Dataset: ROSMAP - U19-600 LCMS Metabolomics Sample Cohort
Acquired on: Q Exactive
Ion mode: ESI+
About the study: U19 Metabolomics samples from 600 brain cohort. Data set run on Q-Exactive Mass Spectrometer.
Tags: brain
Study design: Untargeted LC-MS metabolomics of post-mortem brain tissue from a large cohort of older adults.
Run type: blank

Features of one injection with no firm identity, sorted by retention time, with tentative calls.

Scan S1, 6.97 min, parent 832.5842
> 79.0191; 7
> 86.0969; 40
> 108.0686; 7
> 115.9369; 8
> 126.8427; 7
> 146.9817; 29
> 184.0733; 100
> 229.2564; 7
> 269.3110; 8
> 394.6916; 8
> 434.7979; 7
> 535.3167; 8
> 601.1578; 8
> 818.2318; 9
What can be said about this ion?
Ion C48H83NO8P+, likely [M+H]+ of C48H82NO8P; structure open. Class: Glycerophospholipids. A better scan would help confirm this.
Annotated peaks: 86.0969: C5H12N+ | 184.0733: C5H15NO4P+ | 535.3167: C30H48O6P+

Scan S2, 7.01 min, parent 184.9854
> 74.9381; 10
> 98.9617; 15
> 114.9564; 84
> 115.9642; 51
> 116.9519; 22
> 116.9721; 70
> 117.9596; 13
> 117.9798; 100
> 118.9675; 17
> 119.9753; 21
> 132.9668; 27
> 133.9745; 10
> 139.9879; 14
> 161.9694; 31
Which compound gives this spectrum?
Reads as inorganic or metal-containing ion. A better scan would help confirm this.

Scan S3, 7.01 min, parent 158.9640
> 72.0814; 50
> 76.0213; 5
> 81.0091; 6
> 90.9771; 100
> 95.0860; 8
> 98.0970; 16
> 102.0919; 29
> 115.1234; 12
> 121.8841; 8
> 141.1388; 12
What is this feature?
Reads as inorganic or metal-containing ion. A better scan would help confirm this.

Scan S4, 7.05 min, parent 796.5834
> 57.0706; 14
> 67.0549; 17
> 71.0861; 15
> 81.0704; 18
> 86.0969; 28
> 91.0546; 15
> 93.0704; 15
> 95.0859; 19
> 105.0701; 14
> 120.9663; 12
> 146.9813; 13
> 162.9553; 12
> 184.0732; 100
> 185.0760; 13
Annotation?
Ion C45H83NO8P+, likely [M+H]+ of C45H82NO8P; structure open.
Annotated peaks: 57.0706: C4H9+ | 67.0549: C5H7+ | 71.0861: C5H11+ | 81.0704: C6H9+ | 86.0969: C5H12N+ | 91.0546: C7H7+ | 93.0704: C7H9+ | 95.0859: C7H11+ | 105.0701: C8H9+ | 184.0732: C5H15NO4P+

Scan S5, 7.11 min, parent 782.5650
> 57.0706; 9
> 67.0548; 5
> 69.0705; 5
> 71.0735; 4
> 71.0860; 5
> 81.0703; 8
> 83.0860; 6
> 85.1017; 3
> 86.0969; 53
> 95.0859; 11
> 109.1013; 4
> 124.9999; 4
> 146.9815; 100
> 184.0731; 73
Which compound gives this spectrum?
Ion C42H82NNaO8P+, likely [M+Na]+ of C42H82NO8P; structure open.
Annotated peaks: 57.0706: C4H9+ | 67.0548: C5H7+ | 69.0705: C5H9+ | 71.0860: C5H11+ | 81.0703: C6H9+ | 83.0860: C6H11+ | 86.0969: C5H12N+ | 95.0859: C7H11+ | 109.1013: C8H13+ | 146.9815: C2H5NaO4P+

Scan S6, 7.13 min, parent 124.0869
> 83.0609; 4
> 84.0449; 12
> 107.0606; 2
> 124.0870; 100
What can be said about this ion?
Ion formula C6H10N3+; adduct and structure open.

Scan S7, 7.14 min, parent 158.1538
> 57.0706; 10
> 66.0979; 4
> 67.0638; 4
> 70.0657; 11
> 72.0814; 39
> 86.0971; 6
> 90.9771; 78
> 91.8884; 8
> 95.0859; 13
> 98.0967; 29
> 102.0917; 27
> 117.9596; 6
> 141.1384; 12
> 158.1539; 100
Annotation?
Ion C9H20NO+, likely [M+H]+ of C9H19NO; structure open.
Annotated peaks: 57.0706: C4H9+ (loss of C5H11NO) | 70.0657: C4H8N+ (loss of C5H12O) | 72.0814: C4H10N+ (loss of C5H10O) | 86.0971: C5H12N+ (loss of C4H8O) | 95.0859: C7H11+ (loss of C2H9NO) | 98.0967: C6H12N+ (loss of C3H8O) | 102.0917: C5H12NO+ (loss of C4H8) | 158.1539: precursor

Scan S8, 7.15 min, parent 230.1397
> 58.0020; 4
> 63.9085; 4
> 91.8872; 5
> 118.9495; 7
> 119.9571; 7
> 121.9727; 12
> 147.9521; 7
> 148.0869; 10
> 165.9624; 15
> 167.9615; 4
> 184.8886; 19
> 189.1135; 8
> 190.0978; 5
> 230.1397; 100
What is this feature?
Ion formula C12H16N5+; adduct and structure open. A better scan would help confirm this.

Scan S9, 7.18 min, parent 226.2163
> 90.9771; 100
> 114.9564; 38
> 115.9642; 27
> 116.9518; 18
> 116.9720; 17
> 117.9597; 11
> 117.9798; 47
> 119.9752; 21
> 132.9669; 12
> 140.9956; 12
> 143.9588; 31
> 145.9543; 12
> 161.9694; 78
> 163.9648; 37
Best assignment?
Reads as inorganic or metal-containing ion.

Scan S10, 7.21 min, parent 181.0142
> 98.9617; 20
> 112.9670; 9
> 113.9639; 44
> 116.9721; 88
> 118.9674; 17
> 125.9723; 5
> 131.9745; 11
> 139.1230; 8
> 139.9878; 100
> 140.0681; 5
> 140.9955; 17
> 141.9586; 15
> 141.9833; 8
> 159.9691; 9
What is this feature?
Reads as inorganic or metal-containing ion.

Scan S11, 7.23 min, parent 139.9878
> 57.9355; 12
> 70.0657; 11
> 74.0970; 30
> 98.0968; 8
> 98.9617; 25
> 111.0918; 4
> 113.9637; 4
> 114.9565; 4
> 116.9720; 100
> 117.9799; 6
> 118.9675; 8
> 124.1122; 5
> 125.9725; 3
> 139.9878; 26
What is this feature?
Reads as inorganic or metal-containing ion.

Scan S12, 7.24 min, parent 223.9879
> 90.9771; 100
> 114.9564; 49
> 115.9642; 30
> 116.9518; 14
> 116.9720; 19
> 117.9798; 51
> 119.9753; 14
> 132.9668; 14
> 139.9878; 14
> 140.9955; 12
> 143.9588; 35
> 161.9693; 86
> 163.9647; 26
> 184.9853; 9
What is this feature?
Reads as inorganic or metal-containing ion.

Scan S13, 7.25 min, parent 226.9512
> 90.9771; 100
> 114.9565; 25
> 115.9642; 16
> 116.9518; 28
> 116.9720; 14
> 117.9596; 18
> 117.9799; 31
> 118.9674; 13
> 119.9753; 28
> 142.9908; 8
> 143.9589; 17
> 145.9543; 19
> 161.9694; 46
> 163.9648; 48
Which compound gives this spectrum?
Reads as inorganic or metal-containing ion.

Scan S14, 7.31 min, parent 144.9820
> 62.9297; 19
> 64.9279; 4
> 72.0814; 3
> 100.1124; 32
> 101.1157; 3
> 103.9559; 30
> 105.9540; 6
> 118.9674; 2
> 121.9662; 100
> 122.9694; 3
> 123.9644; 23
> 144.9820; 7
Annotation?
Reads as inorganic or metal-containing ion.

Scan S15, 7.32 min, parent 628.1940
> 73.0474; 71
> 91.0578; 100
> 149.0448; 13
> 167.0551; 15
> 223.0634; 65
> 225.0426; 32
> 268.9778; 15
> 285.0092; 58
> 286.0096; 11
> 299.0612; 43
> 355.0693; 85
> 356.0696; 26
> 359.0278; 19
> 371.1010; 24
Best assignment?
Reads as siloxane background ion.

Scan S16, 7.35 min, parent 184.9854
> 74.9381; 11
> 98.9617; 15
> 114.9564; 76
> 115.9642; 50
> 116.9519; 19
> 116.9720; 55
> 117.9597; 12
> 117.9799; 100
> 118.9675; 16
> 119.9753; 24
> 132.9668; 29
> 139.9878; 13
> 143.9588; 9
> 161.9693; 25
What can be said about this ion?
Reads as inorganic or metal-containing ion. A better scan would help confirm this.

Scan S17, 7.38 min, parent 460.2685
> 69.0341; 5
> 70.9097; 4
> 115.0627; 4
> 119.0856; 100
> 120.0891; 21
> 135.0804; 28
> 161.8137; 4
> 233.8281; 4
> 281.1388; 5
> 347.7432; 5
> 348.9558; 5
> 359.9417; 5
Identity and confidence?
Tentative composition C26H38NO6+. A better scan would help confirm this.
Annotated peaks: 69.0341: C4H5O+ | 119.0856: C9H11+ | 135.0804: C9H11O+ | 281.1388: C15H21O5+ (loss of C11H17NO)

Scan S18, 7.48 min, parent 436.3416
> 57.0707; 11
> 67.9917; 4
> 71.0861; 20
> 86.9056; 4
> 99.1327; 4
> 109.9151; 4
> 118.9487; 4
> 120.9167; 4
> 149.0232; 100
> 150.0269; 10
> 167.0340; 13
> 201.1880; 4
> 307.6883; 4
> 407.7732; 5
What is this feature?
Ion C26H46NO4+, likely [M+NH4]+ of C26H42O4; structure open. A better scan would help confirm this.
Annotated peaks: 57.0707: C4H9+ | 71.0861: C5H11+ | 149.0232: C8H5O3+ | 167.0340: C8H7O4+
Possible structures for C26H42O4 [M+NH4]+ (probability): Dinonyl phthalate, CCCCCCCCCOC(=O)c1ccccc1C(=O)OCCCCCCCCC: 0.10 | Octyl decyl phthalate, CCCCCCCCCCOC(=O)c1ccccc1C(=O)OCCCCCCCC: 0.05 | 1-O-heptyl 2-O-undecyl benzene-1,2-dicarboxylate, CCCCCCCCCCCOC(=O)c1ccccc1C(=O)OCCCCCCC: 0.03 | bis(2-ethylheptyl) benzene-1,2-dicarboxylate, CCCCCC(CC)COC(=O)c1ccccc1C(=O)OCC(CC)CCCCC: 0.03 | not listed: 0.79

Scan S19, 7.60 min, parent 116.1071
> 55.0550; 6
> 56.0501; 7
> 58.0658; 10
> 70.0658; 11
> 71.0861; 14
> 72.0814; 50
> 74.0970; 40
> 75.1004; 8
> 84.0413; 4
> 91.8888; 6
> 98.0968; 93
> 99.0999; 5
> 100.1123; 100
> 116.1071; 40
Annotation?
Ion formula C6H14NO+; adduct and structure open.
Annotated peaks: 55.0550: C4H7+ (loss of C2H7NO) | 56.0501: C3H6N+ (loss of C3H8O) | 58.0658: C3H8N+ (loss of C3H6O) | 70.0658: C4H8N+ (loss of C2H6O) | 71.0861: C5H11+ (loss of CH3NO) | 72.0814: C4H10N+ (loss of C2H4O) | 74.0970: C4H12N+ (loss of C2H2O) | 98.0968: C6H12N+ (loss of H2O) | 116.1071: precursor

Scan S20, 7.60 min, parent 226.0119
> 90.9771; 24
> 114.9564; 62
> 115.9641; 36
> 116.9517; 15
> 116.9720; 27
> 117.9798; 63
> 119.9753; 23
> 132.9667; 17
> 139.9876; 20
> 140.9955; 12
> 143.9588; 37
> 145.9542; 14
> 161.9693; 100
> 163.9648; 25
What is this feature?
Reads as inorganic or metal-containing ion.

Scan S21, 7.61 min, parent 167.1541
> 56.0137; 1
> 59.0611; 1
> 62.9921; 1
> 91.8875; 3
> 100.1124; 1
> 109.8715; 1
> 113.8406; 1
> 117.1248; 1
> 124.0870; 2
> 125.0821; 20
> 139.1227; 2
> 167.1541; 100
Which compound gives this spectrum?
Tentative composition C10H19N2+. A better scan would help confirm this.

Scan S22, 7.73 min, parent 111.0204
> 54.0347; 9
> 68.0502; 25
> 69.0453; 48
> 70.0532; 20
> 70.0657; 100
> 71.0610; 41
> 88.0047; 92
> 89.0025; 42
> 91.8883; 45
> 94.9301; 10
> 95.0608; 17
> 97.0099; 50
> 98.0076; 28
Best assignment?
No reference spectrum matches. No formula scored well.

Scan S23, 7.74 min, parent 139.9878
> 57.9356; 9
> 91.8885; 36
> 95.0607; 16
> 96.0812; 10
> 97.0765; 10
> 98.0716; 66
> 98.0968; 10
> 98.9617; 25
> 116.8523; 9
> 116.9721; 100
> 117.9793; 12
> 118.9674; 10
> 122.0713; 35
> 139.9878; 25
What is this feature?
Reads as inorganic or metal-containing ion. A better scan would help confirm this.

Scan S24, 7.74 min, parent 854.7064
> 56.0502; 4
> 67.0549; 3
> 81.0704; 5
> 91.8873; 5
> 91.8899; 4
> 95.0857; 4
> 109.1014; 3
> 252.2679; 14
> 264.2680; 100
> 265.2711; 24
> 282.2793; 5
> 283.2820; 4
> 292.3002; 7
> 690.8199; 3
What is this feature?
Tentative composition C50H96NO9+.
Annotated peaks: 56.0502: C3H6N+ | 81.0704: C6H9+ | 252.2679: C17H34N+ | 264.2680: C18H34N+ | 282.2793: C18H36NO+ | 292.3002: C20H38N+

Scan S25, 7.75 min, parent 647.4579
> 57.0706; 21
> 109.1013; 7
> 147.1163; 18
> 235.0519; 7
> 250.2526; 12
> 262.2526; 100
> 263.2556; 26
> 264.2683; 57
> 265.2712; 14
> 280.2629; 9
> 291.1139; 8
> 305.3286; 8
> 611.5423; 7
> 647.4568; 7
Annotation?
Tentative composition C42H64O3P+. This spectrum alone may not be enough to confirm it. Much of the strong signal is not assigned to this ion.

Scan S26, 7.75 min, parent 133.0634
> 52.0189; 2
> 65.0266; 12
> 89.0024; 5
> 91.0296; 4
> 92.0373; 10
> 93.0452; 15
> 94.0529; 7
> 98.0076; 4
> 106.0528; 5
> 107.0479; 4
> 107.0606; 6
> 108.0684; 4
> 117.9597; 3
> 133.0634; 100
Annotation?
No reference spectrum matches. No formula scored well. Neutral losses: HCN to 106.0528.

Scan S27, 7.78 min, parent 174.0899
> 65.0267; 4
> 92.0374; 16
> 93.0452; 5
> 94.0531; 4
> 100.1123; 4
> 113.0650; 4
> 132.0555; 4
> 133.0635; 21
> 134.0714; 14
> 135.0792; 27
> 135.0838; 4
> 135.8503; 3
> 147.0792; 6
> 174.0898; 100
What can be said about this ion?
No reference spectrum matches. No formula scored well. Neutral losses: HCN to 147.0792.

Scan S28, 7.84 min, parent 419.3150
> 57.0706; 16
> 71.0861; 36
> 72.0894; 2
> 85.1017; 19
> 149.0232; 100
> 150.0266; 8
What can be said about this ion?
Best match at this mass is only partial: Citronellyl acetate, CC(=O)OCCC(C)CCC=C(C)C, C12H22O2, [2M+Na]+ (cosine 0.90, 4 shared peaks). Ranked ion formulas (unconfirmed): C26H43O4+ 0.90. The first would be C26H42O4 as [M+H]+. If C26H43O4+: main product ions: 149.0232 C8H5O3+, 85.1017 C6H13+, 71.0861 C5H11+, 57.0706 C4H9+.

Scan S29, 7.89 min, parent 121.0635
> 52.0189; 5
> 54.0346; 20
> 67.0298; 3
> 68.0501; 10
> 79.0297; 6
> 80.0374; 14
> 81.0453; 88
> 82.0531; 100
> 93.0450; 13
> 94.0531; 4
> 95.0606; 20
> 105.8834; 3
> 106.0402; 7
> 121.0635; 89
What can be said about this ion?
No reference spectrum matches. No formula scored well.
